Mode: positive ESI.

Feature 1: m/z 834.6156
HIGH: m/z 89.0597 [C4H9O2+], 133.0862 [C6H13O3+], 57.0704 [C4H9+], 71.0858 [C5H11+], 85.1013 [C6H13+]
MID: m/z 87.0441 [C4H7O2+], 177.1125 [C8H17O4+], 73.0650 [C4H9O+], 117.0911 [C6H13O2+], 69.0702 [C5H9+]
What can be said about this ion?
C41H88NO15+; most likely C41H84O15 as [M+NH4]+. No structure assigned. Likely class: Organooxygen compounds. RT = 348 s.
Possible structures for C41H84O15 [M+NH4]+ (probability): CCCCCCCCCCCCCOCCOCCOCCOCCOCCOCCOCCOCCOCCOCCOCCOCCOCCOCCO: 0.28; CC(C)CCCCCCCCCCOCCOCCOCCOCCOCCOCCOCCOCCOCCOCCOCCOCCOCCOCCO: 0.06; not listed: 0.66

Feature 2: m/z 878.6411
HIGH: m/z 89.0598 [C4H9O2+], 133.0862 [C6H13O3+], 57.0704 [C4H9+], 71.0858 [C5H11+], 85.1013 [C6H13+]
MID: m/z 87.0441 [C4H7O2+], 177.1125 [C8H17O4+], 117.0913 [C6H13O2+], 73.0651 [C4H9O+], 69.0702 [C5H9+]
Which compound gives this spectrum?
Tentatively CCCCCCCCCCCCCOCCOCCOCCOCCOCCOCCOCCOCCOCCOCCOCCOCCOCCOCCOCCO or a related isomer (C43H88O16, [M+NH4]+). Likely class: Organooxygen compounds. RT = 350 s.
Possible structures for C43H88O16 [M+NH4]+ (probability): CCCCCCCCCCCCCOCCOCCOCCOCCOCCOCCOCCOCCOCCOCCOCCOCCOCCOCCOCCO: 0.28; CC(C)CCCCCCCCCCOCCOCCOCCOCCOCCOCCOCCOCCOCCOCCOCCOCCOCCOCCOCCO: 0.07; not listed: 0.65

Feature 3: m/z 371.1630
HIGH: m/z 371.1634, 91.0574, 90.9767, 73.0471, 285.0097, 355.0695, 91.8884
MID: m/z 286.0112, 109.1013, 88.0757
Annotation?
Ion formula probably C25H23O3+. May be an in-source fragment. Much of the strong signal is not assigned to this ion. RT = 350 s

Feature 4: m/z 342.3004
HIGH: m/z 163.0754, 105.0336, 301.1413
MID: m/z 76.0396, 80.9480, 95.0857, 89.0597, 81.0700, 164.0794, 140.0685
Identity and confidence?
Ion formula probably C20H40NO3+. RT = 351 s

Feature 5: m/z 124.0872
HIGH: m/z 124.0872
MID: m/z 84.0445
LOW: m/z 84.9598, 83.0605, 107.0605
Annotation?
Ion formula probably C6H10N3+. RT = 355 s

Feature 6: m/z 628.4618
HIGH: m/z 103.0391 [C4H7O3+], 57.0704 [C4H9+], 71.0858 [C5H11+], 89.0598 [C4H9O2+], 85.1014 [C6H13+], 133.0862 [C6H13O3+]
MID: m/z 87.0441 [C4H7O2+], 59.0496 [C3H7O+], 147.0655 [C6H11O4+], 103.0754 [C5H11O2+]
What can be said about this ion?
Tentatively CCCCCCCCCCCCCOCCOCCOCCOCCOCCOCCOCCOCCOCC(=O)O or a related isomer (C31H62O11, [M+NH4]+). Likely class: Carboxylic acids and derivatives. RT = 358 s.
Possible structures for C31H62O11 [M+NH4]+ (probability): CCCCCCCCCCCCCOCCOCCOCCOCCOCCOCCOCCOCCOCC(=O)O: 0.56; not listed: 0.44

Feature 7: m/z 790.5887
HIGH: m/z 89.0598 [C4H9O2+], 133.0862 [C6H13O3+], 57.0704 [C4H9+], 71.0859 [C5H11+], 85.1013 [C6H13+]
MID: m/z 87.0442 [C4H7O2+], 177.1124 [C8H17O4+], 117.0912 [C6H13O2+], 73.0651 [C4H9O+]
LOW: m/z 90.0631
Identity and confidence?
C39H84NO14+; most likely C39H80O14 as [M+NH4]+. No structure assigned. Likely class: Organooxygen compounds. RT = 359 s.
Possible structures for C39H80O14 [M+NH4]+ (probability): CCCCCCCCCCCCCOCCOCCOCCOCCOCCOCCOCCOCCOCCOCCOCCOCCOCCO: 0.26; CC(C)CCCCCCCCCCOCCOCCOCCOCCOCCOCCOCCOCCOCCOCCOCCOCCOCCO: 0.05; not listed: 0.69

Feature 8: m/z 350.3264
HIGH: m/z 57.0704 [C4H9+], 71.0858 [C5H11+], 89.0598, 151.0967 [C6H15O4+], 85.1013 [C6H13+]
MID: m/z 133.0862, 333.3004 [C19H41O4+ (loss of NH3)], 152.1001, 58.0737
LOW: m/z 72.0892
Identity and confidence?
Tentatively 2-[2-(2-tridecoxyethoxy)ethoxy]ethanol, CCCCCCCCCCCCCOCCOCCOCCO or a related isomer (C19H40O4, [M+NH4]+). Likely class: Organooxygen compounds. RT = 359 s.
Possible structures for C19H40O4 [M+NH4]+ (probability): 2-[2-(2-tridecoxyethoxy)ethoxy]ethanol, CCCCCCCCCCCCCOCCOCCOCCO: 0.58; 2-[2-[2-(11-methyldodecoxy)ethoxy]ethoxy]ethanol, CC(C)CCCCCCCCCCOCCOCCOCCO: 0.07; not listed: 0.35

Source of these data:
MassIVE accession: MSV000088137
